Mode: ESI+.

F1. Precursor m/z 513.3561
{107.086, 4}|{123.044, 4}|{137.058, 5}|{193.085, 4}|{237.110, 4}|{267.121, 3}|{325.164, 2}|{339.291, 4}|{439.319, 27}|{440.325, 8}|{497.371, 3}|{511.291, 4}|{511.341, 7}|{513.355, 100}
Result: Best ion formula, uncertain: C30H50NaO5+. Estimated probability 0.67. Elutes at 6.9 min.
Peak assignments: 107.086 = C8H11+ | 123.044 = C7H7O2+ | 137.058 = C6H10NaO2+ | 193.085 = C9H14NaO3+ | 237.110 = C11H18NaO4+ | 267.121 = C12H20NaO5+ | 439.319 = C27H44NaO3+ (C3H6O2 lost) | 513.355 = C30H50NaO5+ (precursor)

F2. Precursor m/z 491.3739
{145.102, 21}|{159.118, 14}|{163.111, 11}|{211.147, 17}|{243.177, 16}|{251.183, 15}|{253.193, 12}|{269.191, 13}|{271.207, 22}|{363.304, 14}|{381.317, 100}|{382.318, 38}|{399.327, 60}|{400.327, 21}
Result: Ion C30H51O5+, likely [M+H]+ of C30H50O5; structure open. Likely class: Steroids and steroid derivatives. Estimated probability 0.82. Elutes at 6.9 min.
Peak assignments: 145.102 = C11H13+ | 159.118 = C12H15+ | 243.177 = C17H23O+ | 251.183 = C19H23+ | 269.191 = C19H25O+ | 271.207 = C19H27O+ | 381.317 = C27H41O+ | 399.327 = C27H43O2+ (C3H8O3 lost)

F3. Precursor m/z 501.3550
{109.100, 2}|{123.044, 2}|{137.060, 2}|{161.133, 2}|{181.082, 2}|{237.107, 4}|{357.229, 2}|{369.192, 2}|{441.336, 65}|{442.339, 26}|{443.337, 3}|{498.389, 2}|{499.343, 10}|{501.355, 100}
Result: Ion C29H50NaO5+, likely [M+Na]+ of C29H50O5; structure open. Likely class: Steroids and steroid derivatives. This ion alone may not settle the call. Estimated probability 0.89. Elutes at 7.0 min.
Peak assignments: 441.336 = C27H46NaO3+ (C2H4O2 lost) | 501.355 = C29H50NaO5+ (precursor)

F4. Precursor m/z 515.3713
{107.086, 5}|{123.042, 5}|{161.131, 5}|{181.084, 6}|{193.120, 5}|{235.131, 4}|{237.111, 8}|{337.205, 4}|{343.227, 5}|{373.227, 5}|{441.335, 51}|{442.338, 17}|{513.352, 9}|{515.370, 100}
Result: Best ion formula, uncertain: C30H52NaO5+. Estimated probability 0.54. Elutes at 7.3 min.
Peak assignments: 107.086 = C8H11+ | 123.042 = C5H8NaO2+ | 181.084 = C8H14NaO3+ | 193.120 = C10H18NaO2+ | 235.131 = C12H20NaO3+ | 237.111 = C11H18NaO4+ | 337.205 = C19H29O5+ | 343.227 = C20H32NaO3+ | 441.335 = C27H46NaO3+ (C3H6O2 lost) | 515.370 = C30H52NaO5+ (precursor)

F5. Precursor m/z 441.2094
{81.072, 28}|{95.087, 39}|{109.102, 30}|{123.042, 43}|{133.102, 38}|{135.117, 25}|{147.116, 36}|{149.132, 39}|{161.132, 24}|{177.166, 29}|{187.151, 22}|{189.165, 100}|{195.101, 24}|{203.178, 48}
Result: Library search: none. No confident formula. Fragments with one fitting formula: 133.102 C10H13+, 109.102 C8H13+, 95.087 C7H11+. Elutes at 7.6 min.

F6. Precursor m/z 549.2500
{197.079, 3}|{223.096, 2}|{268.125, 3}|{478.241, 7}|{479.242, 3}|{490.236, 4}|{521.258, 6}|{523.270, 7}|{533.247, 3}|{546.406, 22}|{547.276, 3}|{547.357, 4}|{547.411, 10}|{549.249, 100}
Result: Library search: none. No confident formula. Mass differences fit CO to 521.258. Elutes at 7.9 min.

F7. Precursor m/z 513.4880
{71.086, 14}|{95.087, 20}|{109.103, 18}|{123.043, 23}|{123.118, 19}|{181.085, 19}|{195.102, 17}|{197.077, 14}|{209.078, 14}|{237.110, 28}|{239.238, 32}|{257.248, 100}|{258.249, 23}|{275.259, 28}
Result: Best ion formula, uncertain: C32H65O4+. Likely class: Glycerolipids. Estimated probability 0.80. Elutes at 8.3 min.
Peak assignments: 71.086 = C5H11+ | 95.087 = C7H11+ | 109.103 = C8H13+ | 123.118 = C9H15+ | 239.238 = C16H31O+ | 257.248 = C16H33O2+ | 275.259 = C16H35O3+

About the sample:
Source: Diceros bicornis
Instrument: maXis
Preparation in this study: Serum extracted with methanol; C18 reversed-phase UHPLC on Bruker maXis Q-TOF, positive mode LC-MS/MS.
This injection: extract: methanol; material: serum
Data set: SD Zoo - Rhino serum - 2020
